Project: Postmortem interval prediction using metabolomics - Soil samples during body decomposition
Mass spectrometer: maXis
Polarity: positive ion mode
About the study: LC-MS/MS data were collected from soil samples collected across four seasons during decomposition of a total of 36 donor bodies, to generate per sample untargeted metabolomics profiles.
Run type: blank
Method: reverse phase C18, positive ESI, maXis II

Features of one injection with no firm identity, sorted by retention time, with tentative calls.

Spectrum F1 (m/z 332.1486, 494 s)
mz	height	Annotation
85.1063	4
149.0609	100	C9H9O2+
150.0780	5
151.0456	12
151.0874	12
151.1802	6
168.2105	4
193.0130	11	C9H5O5+
217.0850	10	C13H13O3+
308.8720	14
315.1070	7
329.3101	14
330.2093	14
Interpretation: Ion C18H22NO5+, likely [M+NH4]+ of C18H18O5; structure open. A better scan would help confirm this. Estimated probability 0.71.
Structure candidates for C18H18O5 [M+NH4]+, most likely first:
32% Diethylene glycol dibenzoate, O=C(OCCOCCOC(=O)c1ccccc1)c1ccccc1
68% something else

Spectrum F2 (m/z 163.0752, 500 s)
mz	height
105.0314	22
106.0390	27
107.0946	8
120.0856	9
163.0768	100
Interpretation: Best ion formula, uncertain: C10H11O2+. A better scan would help confirm this.

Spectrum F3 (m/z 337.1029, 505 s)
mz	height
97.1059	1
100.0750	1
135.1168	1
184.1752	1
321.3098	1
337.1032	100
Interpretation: Best ion formula, uncertain: C18H18NaO5+. Another ion of the same compound would help confirm this.

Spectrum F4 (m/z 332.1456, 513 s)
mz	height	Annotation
149.0017	16
149.0598	100	C9H9O2+
284.8119	15
293.0026	7
310.9049	13
315.1297	21
330.1812	15
Interpretation: Ion formula C18H22NO5+; adduct and structure open. A better scan would help confirm this. Estimated probability 0.93.
Structure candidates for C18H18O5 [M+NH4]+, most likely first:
30% Diethylene glycol dibenzoate, O=C(OCCOCCOC(=O)c1ccccc1)c1ccccc1
70% something else

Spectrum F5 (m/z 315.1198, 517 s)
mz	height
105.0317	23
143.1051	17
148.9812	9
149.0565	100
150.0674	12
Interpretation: Ion formula C18H19O5+; adduct and structure open. A better scan would help confirm this. Some main peaks are unassigned, so the spectrum may be mixed.

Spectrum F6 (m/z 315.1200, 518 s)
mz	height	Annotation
105.0366	12
112.1431	5
149.0574	100	C7H10NaO2+
187.0994	15
279.1904	11
Interpretation: Likely 2-[2-(2-prop-2-ynoxyethoxy)ethoxy]ethyl benzoate, C#CCOCCOCCOCCOC(=O)c1ccccc1 (C16H20O5, [M+Na]+). Likely class: Benzene and substituted derivatives. Estimated probability 0.70.
Structure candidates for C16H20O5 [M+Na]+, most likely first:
70% 2-[2-(2-prop-2-ynoxyethoxy)ethoxy]ethyl benzoate, C#CCOCCOCCOCCOC(=O)c1ccccc1
30% something else

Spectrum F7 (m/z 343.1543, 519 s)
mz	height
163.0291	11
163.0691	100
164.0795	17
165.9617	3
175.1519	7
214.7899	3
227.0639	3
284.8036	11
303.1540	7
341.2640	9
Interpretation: Best ion formula, uncertain: C20H23O5+. A better scan would help confirm this. Some main peaks are unassigned, so the spectrum may be mixed.

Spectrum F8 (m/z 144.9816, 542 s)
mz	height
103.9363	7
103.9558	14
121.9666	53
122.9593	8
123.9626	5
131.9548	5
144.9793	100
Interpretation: Likely inorganic or metal-containing ion. Estimated probability 0.80.

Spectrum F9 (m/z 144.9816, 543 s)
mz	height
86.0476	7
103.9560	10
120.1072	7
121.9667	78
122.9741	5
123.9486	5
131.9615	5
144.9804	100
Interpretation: Likely inorganic or metal-containing ion. Estimated probability 0.80.

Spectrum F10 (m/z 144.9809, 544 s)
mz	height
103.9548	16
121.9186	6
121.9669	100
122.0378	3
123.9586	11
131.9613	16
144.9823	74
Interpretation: Likely inorganic or metal-containing ion. Estimated probability 0.80.

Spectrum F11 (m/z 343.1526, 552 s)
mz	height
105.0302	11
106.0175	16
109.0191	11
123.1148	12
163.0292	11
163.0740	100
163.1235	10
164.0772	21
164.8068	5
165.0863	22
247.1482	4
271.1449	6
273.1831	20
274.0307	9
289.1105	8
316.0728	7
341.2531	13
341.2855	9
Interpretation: Likely Di(propylene glycol) dibenzoate, CC(COCC(C)OC(=O)c1ccccc1)OC(=O)c1ccccc1 (C20H22O5, [M+H]+). Some main peaks are unassigned, so the spectrum may be mixed.

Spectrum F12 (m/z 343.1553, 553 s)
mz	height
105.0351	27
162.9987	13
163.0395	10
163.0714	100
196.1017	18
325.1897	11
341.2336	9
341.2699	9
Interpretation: Likely Di(propylene glycol) dibenzoate, CC(COCC(C)OC(=O)c1ccccc1)OC(=O)c1ccccc1 (C20H22O5, [M+H]+). Some main peaks are unassigned, so the spectrum may be mixed.

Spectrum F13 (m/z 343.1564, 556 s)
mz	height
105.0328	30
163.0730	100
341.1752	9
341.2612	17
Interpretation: Ion formula C20H23O5+; adduct and structure open. A better scan would help confirm this. Some main peaks are unassigned, so the spectrum may be mixed.

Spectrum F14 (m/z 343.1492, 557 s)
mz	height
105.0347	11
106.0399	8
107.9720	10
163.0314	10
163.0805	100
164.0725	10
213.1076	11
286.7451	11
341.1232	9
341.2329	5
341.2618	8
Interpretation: Ion formula C20H23O5+; adduct and structure open. A better scan would help confirm this. Some main peaks are unassigned, so the spectrum may be mixed.

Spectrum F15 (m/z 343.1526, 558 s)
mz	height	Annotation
105.0270	11
162.9991	15
163.0499	10
163.0752	100	C10H11O2+
164.0738	8
166.0941	2
173.1272	9
190.9039	8
205.0430	7
285.9569	4
309.2029	10
315.2380	10
341.0508	9
341.2607	24
Interpretation: [M+H]+ of C20H22O5; best candidate, uncertain: Di(propylene glycol) dibenzoate, CC(COCC(C)OC(=O)c1ccccc1)OC(=O)c1ccccc1. Estimated probability 0.52.
Structure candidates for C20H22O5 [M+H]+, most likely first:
52% Di(propylene glycol) dibenzoate, CC(COCC(C)OC(=O)c1ccccc1)OC(=O)c1ccccc1
48% something else

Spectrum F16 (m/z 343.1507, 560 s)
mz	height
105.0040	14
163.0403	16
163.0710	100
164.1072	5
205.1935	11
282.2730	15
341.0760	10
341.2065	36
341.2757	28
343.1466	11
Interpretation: Best ion formula, uncertain: C20H23O5+. A better scan would help confirm this. Some main peaks are unassigned, so the spectrum may be mixed.
